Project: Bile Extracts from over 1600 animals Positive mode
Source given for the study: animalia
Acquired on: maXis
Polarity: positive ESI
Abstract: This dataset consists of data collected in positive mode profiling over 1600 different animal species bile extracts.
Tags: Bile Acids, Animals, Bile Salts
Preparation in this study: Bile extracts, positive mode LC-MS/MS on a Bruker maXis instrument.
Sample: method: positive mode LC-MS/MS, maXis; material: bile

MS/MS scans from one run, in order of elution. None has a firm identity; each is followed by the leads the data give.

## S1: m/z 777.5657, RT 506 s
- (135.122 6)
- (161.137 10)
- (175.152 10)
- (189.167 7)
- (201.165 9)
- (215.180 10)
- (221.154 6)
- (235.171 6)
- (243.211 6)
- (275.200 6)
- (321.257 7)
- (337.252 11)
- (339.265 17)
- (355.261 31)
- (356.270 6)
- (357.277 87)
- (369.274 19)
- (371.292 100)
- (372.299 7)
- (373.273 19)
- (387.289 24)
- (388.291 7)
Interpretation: Best ion formula, uncertain: C45H79NO7P+. What was isolated is the M+1 isotope of that ion.

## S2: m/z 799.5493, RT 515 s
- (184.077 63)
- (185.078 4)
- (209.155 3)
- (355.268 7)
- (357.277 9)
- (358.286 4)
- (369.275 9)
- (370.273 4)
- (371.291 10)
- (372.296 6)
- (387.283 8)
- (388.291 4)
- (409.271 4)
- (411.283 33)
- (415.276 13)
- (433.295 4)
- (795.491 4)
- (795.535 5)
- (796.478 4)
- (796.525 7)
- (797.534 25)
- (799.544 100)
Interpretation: Best ion formula, uncertain: C45H78NNaO7P+. What was isolated is the M+1 isotope of that ion.

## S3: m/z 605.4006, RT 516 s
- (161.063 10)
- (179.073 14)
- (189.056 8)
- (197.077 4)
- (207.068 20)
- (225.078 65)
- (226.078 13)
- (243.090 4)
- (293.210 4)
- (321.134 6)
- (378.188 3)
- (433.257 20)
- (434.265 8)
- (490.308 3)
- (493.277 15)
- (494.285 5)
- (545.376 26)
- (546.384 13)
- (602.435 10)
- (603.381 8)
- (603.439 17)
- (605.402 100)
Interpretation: Best ion formula, uncertain: C33H58NaO8+.

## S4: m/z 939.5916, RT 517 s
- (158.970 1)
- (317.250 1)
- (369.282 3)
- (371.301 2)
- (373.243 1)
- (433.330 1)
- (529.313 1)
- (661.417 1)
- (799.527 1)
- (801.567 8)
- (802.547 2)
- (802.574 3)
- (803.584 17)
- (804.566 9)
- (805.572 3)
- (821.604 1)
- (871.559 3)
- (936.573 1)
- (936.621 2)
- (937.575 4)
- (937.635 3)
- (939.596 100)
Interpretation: Best ion formula, uncertain: C51H88O13P+. A better scan would help confirm this.

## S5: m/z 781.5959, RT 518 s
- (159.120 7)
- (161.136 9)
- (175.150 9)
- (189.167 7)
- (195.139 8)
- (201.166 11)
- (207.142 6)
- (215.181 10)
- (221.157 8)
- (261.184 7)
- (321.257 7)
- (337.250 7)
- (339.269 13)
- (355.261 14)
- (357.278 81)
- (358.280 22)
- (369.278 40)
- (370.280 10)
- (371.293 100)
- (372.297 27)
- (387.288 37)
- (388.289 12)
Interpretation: Likely formula C49H80O7 ([M+H]+, ion C49H81O7+). Likely class: Steroids and steroid derivatives.
Possible structures for C49H80O7 [M+H]+ (probability): COC(=O)CCC(C)C1CCC2C3C(O)CC4CC(OC(=O)CCC(C)C5CCC6C7C(O)CC8CC(O)CCC8(C)C7CCC56C)CCC4(C)C3CCC12C (in silico): 0.07 | CCCC(C)C1CCC2C3C(C(=O)OC4CCC5(C)C(CCC6C5CC(O)C5(C)C(C(C)CCC(=O)O)CCC65)C4)CC4CC(O)CCC4(C)C3CC(O)C12C: 0.04 | CC(CCC(=O)OC1CCC2(C)C(C1)CC(O)C1C2CCC2(C)C1CCC2(C)C(C)CCC(=O)O)C1CCC2C3C(O)CC4CC(O)CCC4(C)C3CCC12C: 0.03 | not listed: 0.86
Assigned peaks: 195.139 C12H19O2+ | 215.181 C16H23+ | 261.184 C17H25O2+ | 321.257 C24H33+ | 337.250 C24H33O+ | 339.269 C24H35O+ | 355.261 C24H35O2+ | 357.278 C24H37O2+ | 369.278 C25H37O2+ | 371.293 C25H39O2+ | 387.288 C25H39O3+

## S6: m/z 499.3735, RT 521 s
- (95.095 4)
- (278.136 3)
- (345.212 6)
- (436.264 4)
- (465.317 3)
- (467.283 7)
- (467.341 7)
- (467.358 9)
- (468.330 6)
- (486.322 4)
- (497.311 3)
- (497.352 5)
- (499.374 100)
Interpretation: Best ion formula, uncertain: C30H52NaO4+. This ion alone may not settle the call.

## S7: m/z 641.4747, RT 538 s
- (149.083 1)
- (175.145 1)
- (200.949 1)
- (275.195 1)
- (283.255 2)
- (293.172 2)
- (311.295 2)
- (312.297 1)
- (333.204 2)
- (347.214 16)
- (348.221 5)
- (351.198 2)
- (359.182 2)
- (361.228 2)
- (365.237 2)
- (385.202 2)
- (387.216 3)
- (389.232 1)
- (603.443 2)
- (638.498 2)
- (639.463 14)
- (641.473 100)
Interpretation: Best ion formula, uncertain: C40H65O6+. A better scan would help confirm this.

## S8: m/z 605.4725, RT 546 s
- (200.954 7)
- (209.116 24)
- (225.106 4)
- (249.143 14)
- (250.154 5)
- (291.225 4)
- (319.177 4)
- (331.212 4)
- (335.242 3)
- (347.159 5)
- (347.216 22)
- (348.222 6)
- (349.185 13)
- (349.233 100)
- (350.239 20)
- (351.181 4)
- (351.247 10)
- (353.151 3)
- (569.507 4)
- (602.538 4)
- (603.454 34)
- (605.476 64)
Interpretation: Best ion formula, uncertain: C37H65O6+. A better scan would help confirm this. Much of the strong signal is not assigned to this ion.

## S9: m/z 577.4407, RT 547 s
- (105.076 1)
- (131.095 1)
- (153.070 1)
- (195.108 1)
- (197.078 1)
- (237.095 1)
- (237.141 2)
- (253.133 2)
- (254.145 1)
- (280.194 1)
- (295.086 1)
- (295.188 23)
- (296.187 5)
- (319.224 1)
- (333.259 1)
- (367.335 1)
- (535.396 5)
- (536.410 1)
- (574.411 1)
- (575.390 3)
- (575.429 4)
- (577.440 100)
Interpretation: Best ion formula, uncertain: C35H61O6+. A better scan would help confirm this.
Assigned peaks: 295.188 C17H27O4+ | 535.396 C32H55O6+ | 577.440 C35H61O6+ (precursor)

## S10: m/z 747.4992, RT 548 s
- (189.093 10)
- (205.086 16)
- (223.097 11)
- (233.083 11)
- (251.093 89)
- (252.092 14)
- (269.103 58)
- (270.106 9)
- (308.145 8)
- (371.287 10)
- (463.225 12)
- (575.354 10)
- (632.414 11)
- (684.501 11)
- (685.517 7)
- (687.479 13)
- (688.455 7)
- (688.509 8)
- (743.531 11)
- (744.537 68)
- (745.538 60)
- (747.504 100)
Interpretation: Best ion formula, uncertain: C41H72NaO10+.
Assigned peaks: 205.086 C12H13O3+ | 223.097 C12H15O4+ | 251.093 C13H15O5+ | 269.103 C13H17O6+ | 463.225 C23H36NaO8+ | 575.354 C31H52NaO8+ | 687.479 C39H68NaO8+ | 747.504 C41H72NaO10+ (precursor)

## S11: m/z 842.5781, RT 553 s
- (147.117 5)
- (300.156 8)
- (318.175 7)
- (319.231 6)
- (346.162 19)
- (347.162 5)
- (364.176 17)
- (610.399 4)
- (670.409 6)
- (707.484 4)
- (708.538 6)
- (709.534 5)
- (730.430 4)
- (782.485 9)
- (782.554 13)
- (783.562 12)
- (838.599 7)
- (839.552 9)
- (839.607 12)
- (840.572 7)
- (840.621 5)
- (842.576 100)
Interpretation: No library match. No formula scored well. Neutral losses: C2H4O2 to 782.554. Small ions: 147.117 C11H15+.

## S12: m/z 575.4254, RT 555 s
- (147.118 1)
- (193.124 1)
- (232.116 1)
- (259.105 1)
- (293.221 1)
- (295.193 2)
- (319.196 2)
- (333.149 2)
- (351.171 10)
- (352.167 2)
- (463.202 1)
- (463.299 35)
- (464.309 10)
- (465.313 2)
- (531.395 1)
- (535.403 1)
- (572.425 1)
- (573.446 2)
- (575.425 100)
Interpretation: Likely formula C33H60O6 ([M+Na]+, ion C33H60NaO6+). A better scan would help confirm this.
Possible structures for C33H60O6 [M+Na]+ (probability): tris(2-ethylhexyl) cyclohexane-1,2,4-tricarboxylate, CCCCC(CC)COC(=O)C1CCC(C(=O)OCC(CC)CCCC)C(C(=O)OCC(CC)CCCC)C1: 0.22 | tris(2-ethylhexyl) cyclohexane-1,3,5-tricarboxylate, CCCCC(CC)COC(=O)C1CC(C(=O)OCC(CC)CCCC)CC(C(=O)OCC(CC)CCCC)C1: 0.07 | tris(2-ethylhexyl) cyclohexane-1,2,3-tricarboxylate, CCCCC(CC)COC(=O)C1CCCC(C(=O)OCC(CC)CCCC)C1C(=O)OCC(CC)CCCC: 0.03 | not listed: 0.68
Assigned peaks: 295.193 C17H27O4+ | 463.299 C25H44NaO6+ | 575.425 C33H60NaO6+ (precursor)

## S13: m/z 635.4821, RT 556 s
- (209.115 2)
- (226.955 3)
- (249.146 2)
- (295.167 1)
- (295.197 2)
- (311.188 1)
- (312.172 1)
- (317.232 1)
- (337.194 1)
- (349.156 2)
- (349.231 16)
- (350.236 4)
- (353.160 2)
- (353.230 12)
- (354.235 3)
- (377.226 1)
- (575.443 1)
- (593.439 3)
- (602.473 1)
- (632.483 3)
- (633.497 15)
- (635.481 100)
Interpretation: Best ion formula, uncertain: C36H68NaO7+. A better scan would help confirm this.

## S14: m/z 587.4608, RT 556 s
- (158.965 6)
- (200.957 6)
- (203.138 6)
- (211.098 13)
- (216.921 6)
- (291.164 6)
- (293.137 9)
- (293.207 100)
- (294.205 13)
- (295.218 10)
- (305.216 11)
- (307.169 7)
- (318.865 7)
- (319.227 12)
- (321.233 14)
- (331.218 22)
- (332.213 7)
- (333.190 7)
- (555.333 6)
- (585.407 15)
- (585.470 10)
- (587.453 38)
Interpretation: Likely formula C35H64O5 ([M+Na]+, ion C35H64NaO5+). A better scan would help confirm this.
Assigned peaks: 211.098 C11H15O4+ | 293.207 C16H30NaO3+

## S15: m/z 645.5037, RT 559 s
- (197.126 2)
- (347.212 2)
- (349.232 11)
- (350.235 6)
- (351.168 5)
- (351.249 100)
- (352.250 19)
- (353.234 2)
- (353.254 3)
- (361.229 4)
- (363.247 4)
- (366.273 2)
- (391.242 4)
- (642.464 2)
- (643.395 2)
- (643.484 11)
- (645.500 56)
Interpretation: Best ion formula, uncertain: C38H70NaO6+. A better scan would help confirm this.
Assigned peaks: 349.232 C19H34NaO4+ | 645.500 C38H70NaO6+ (precursor)

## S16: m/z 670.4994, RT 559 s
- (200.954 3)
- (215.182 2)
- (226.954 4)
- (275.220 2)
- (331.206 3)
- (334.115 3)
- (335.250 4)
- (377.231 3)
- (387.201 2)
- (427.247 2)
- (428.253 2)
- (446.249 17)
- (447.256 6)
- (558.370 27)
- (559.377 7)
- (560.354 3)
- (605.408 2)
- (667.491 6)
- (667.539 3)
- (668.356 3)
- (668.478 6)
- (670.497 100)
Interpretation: Best ion formula, uncertain: C39H69NNaO6+. This ion alone may not settle the call.

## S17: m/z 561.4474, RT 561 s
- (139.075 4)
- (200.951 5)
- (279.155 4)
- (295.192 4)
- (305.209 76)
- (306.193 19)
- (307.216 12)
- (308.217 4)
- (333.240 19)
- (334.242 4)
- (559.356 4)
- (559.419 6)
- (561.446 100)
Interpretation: Best ion formula, uncertain: C33H62NaO5+.
Assigned peaks: 139.075 C8H11O2+ | 279.155 C14H24NaO4+ | 295.192 C17H27O4+ | 333.240 C19H34NaO3+ | 561.446 C33H62NaO5+ (precursor)

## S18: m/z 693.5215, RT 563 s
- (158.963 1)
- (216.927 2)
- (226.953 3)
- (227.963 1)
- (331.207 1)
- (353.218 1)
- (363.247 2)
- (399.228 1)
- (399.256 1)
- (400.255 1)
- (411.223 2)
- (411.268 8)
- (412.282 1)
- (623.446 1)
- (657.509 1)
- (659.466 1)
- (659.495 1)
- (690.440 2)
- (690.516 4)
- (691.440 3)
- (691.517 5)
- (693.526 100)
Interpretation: Likely inorganic or metal-containing ion. A better scan would help confirm this.

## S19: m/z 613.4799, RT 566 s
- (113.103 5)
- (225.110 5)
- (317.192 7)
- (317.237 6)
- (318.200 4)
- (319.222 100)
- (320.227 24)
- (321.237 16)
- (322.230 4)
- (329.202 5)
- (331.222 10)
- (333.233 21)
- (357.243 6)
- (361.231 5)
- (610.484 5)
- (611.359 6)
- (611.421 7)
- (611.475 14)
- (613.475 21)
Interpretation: Best ion formula, uncertain: C37H66NaO5+. A better scan would help confirm this.
Assigned peaks: 319.222 C18H32NaO3+ | 321.237 C18H34NaO3+ | 331.222 C19H32NaO3+ | 361.231 C20H34NaO4+ | 613.475 C37H66NaO5+ (precursor)

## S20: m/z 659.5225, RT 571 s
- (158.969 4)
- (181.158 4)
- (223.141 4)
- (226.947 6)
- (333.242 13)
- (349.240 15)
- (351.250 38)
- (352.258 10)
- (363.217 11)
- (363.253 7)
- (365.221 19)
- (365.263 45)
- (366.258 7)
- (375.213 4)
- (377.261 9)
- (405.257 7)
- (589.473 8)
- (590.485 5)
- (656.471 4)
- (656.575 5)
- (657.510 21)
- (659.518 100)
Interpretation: Best ion formula, uncertain: C39H72NaO6+.
Assigned peaks: 181.158 C12H21O+ | 363.217 C19H32NaO5+ | 365.263 C20H38NaO4+ | 375.213 C20H32NaO5+ | 405.257 C22H38NaO5+ | 659.518 C39H72NaO6+ (precursor)

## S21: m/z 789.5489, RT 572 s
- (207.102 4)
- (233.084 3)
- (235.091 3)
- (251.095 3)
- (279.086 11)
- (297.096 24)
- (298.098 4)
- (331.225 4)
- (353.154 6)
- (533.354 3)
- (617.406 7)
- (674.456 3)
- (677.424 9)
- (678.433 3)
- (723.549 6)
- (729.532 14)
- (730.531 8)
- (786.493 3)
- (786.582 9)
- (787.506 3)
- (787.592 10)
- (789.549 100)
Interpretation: Best ion formula, uncertain: C46H78O8P+. This ion alone may not settle the call.

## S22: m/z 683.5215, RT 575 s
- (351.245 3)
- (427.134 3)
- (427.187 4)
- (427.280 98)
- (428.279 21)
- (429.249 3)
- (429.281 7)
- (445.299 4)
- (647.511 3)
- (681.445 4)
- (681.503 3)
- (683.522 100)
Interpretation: Best ion formula, uncertain: C41H72NaO6+.
Assigned peaks: 427.280 C25H40NaO4+ | 683.522 C41H72NaO6+ (precursor)
